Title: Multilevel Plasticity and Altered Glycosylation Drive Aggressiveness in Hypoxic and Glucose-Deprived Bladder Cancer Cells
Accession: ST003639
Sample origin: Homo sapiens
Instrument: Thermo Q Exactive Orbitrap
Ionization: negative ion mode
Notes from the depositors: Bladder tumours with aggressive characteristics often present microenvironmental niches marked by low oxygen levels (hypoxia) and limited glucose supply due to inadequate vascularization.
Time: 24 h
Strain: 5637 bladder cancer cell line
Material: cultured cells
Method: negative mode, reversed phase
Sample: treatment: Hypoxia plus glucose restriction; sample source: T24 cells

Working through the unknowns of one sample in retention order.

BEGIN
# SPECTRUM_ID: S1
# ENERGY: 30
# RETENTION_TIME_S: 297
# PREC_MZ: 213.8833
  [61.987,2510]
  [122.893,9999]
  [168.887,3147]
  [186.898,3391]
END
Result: Reads as inorganic or metal-containing ion.

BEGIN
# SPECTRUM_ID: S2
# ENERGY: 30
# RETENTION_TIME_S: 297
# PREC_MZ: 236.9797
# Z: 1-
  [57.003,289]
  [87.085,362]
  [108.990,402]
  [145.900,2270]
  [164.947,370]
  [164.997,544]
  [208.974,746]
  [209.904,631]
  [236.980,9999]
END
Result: Reads as inorganic or metal-containing ion.

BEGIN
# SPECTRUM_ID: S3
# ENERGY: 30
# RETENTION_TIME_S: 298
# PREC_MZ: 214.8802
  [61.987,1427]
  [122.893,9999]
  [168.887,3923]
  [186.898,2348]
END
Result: Reads as inorganic or metal-containing ion.
